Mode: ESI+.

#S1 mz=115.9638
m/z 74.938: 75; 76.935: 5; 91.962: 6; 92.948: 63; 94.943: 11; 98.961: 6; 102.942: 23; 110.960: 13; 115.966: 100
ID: Likely inorganic or metal-containing ion. Confidence 0.80. RT 766 s.

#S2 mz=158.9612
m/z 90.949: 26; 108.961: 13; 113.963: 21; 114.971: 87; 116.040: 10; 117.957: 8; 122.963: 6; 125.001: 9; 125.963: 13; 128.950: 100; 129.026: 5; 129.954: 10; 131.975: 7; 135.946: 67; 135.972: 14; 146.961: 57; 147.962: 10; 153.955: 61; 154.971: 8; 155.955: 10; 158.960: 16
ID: Likely inorganic or metal-containing ion. Confidence 0.80. RT 773 s.

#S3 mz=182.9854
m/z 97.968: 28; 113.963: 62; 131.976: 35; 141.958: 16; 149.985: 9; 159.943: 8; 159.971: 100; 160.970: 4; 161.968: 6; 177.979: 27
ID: Likely inorganic or metal-containing ion. Confidence 0.80. RT 760 s.

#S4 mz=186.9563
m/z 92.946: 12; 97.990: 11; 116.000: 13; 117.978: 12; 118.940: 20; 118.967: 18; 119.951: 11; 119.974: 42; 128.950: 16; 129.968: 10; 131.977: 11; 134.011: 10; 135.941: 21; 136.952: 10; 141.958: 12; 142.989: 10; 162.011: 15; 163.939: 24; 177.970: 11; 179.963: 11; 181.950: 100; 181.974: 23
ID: Likely inorganic or metal-containing ion. A better scan would help confirm this. Confidence 0.78. RT 773 s.

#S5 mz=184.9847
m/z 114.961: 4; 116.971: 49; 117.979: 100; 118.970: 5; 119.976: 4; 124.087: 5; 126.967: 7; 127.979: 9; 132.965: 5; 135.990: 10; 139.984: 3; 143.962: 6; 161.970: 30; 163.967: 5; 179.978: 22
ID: Likely inorganic or metal-containing ion. Confidence 0.80. RT 765 s.

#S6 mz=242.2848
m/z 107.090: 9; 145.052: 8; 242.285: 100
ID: Best ion formula, uncertain: C16H36N+. A better scan would help confirm this. RT 697 s.

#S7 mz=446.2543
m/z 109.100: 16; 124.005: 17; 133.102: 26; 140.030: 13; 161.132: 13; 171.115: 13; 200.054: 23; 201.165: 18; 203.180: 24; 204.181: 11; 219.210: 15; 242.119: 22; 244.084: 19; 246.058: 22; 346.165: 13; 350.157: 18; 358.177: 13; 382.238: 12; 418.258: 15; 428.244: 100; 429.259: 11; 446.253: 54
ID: Tentatively CC=C(C)C1C=CC2CC(C)CC(C)C2C1C(O)=C1C(=O)NC(CC(C)(O)C(=O)O)C1=O (C25H35NO6, [M+H]+). Confidence 0.63. RT 701 s.
Peak formulas, by exact mass: m/z 133.102 C10H13+ | m/z 161.132 C12H17+ | m/z 171.115 C13H15+ | m/z 200.054 C8H10NO5+ | m/z 203.180 C15H23+ | m/z 219.210 C16H27+ | m/z 242.119 C15H16NO2+ | m/z 346.165 C19H24NO5+ | m/z 350.157 C18H24NO6+ (C7H12 lost) | m/z 382.238 C24H32NO3+ (CH2O2 + H2O lost) | m/z 418.258 C24H36NO5+ (CO lost) | m/z 428.244 C25H34NO5+ (H2O lost) | m/z 446.253 precursor
Chance of each structure for C25H35NO6 [M+H]+: CC=C(C)C1C=CC2CC(C)CC(C)C2C1C(O)=C1C(=O)NC(CC(C)(O)C(=O)O)C1=O 0.63 | something else 0.37

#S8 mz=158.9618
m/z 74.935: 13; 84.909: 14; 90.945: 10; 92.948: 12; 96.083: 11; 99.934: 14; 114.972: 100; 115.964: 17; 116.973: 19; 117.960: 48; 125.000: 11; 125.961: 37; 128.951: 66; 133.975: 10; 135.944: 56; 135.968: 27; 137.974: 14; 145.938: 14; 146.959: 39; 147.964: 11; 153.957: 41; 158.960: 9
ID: Likely inorganic or metal-containing ion. Confidence 0.80. RT 768 s.

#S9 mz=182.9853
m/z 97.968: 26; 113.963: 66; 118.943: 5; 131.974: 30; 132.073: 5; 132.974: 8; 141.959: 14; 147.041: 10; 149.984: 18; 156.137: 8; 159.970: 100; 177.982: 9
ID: Likely inorganic or metal-containing ion. Confidence 0.80. RT 758 s.

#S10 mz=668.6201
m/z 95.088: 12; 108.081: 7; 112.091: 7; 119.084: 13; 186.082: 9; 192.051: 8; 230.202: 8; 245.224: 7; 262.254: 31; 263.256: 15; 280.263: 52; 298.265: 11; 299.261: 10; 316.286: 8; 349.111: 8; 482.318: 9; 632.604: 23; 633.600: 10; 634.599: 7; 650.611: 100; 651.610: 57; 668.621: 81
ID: Tentatively the lipid Cer 41:1;O4 (C41H81NO5, [M+H]+). Confidence 0.58. RT 721 s.
Peak formulas, by exact mass: m/z 108.081 C7H10N+ | m/z 119.084 C9H11+ | m/z 262.254 C18H32N+ | m/z 280.263 C18H34NO+ | m/z 298.265 C22H34+• | m/z 299.261 C21H33N+• | m/z 316.286 C18H38NO3+ | m/z 650.611 C41H80NO4+ (H2O lost) | m/z 668.621 precursor

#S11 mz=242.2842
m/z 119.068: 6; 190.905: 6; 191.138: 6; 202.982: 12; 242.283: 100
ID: The ion is C16H36N+. RT 745 s.

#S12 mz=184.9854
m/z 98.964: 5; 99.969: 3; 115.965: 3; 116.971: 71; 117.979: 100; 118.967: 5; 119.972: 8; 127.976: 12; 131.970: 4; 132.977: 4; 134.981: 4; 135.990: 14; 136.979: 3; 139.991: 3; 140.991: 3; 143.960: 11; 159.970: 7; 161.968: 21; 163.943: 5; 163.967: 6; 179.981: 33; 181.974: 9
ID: Likely inorganic or metal-containing ion. Confidence 0.80. RT 764 s.

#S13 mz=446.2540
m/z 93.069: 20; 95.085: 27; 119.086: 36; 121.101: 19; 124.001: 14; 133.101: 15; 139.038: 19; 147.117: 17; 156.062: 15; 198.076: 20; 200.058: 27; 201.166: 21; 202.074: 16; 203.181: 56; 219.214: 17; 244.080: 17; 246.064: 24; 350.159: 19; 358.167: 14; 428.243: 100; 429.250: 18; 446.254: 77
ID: Tentatively CC=C(C)C1C=CC2CC(C)CC(C)C2C1C(O)=C1C(=O)NC(CC(C)(O)C(=O)O)C1=O or a related isomer (C25H35NO6, [M+H]+). Confidence 0.58. RT 705 s.
Peak formulas, by exact mass: m/z 93.069 C7H9+ | m/z 95.085 C7H11+ | m/z 121.101 C9H13+ | m/z 133.101 C10H13+ | m/z 139.038 C7H7O3+ | m/z 147.117 C11H15+ | m/z 198.076 C9H12NO4+ | m/z 244.080 C10H14NO6+ | m/z 350.159 C18H24NO6+ (C7H12 lost) | m/z 428.243 C25H34NO5+ (H2O lost) | m/z 429.250 C25H35NO5+• | m/z 446.254 precursor
Chance of each structure for C25H35NO6 [M+H]+: CC=C(C)C1C=CC2CC(C)CC(C)C2C1C(O)=C1C(=O)NC(CC(C)(O)C(=O)O)C1=O 0.36 | CC=C(C)C=CC=CCC(C)CC(C)C=CC(=O)C1C(=O)NC(CC(C)(O)C(=O)O)C1=O 0.19 | something else 0.45

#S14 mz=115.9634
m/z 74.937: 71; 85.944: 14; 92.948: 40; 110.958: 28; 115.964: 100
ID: Likely inorganic or metal-containing ion. Confidence 0.80. RT 766 s.

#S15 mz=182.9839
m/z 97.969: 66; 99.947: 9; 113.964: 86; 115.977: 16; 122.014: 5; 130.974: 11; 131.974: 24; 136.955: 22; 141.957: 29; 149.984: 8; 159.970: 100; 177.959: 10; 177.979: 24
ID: Likely inorganic or metal-containing ion. Confidence 0.80. RT 761 s.

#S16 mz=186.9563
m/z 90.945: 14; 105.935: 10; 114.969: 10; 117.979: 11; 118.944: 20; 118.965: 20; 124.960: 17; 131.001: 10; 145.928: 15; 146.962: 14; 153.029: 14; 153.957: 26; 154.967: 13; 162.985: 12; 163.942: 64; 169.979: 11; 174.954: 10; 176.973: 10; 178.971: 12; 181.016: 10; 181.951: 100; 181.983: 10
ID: Likely inorganic or metal-containing ion. A better scan would help confirm this. Confidence 0.78. RT 771 s.

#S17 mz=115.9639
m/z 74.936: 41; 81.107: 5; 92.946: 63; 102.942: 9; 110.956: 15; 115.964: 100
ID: Likely inorganic or metal-containing ion. Confidence 0.80. RT 764 s.

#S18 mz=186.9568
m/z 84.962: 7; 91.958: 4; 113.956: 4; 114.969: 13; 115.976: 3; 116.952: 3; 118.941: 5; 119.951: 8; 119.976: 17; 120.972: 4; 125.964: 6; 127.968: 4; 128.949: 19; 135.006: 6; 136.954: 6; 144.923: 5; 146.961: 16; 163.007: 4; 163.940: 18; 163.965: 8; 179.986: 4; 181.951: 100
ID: Likely inorganic or metal-containing ion. A better scan would help confirm this. Confidence 0.78. RT 773 s.

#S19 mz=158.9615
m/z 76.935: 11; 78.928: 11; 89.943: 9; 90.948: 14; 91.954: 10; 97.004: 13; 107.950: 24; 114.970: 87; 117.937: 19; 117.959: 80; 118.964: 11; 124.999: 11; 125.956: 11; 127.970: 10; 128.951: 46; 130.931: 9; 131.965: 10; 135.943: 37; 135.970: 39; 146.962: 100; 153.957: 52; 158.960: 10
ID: Likely inorganic or metal-containing ion. Confidence 0.80. RT 769 s.

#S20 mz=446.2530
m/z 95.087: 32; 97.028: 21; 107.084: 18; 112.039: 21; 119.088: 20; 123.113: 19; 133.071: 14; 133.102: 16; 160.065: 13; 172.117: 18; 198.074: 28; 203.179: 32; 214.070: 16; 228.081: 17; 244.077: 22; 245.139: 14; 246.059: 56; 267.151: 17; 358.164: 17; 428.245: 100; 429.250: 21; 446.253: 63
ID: Tentatively CC=C(C)C1C=CC2CC(C)CC(C)C2C1C(O)=C1C(=O)NC(CC(C)(O)C(=O)O)C1=O (C25H35NO6, [M+H]+). RT 699 s.

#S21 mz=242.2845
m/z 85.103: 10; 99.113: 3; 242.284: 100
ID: The ion is C16H36N+. A better scan would help confirm this. RT 734 s.

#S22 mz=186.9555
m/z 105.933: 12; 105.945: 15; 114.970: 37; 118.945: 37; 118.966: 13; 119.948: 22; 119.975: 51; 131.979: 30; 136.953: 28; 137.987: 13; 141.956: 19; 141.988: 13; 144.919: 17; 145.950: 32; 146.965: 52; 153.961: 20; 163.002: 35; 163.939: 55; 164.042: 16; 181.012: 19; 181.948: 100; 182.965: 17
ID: Likely inorganic or metal-containing ion. Confidence 0.80. RT 772 s.

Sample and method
Organism or sample type: Homo sapiens
Mass spectrometer: maXis
Material: feces (swab extract)
Extract: 90% ethanol
Title: AMG 500 09202016
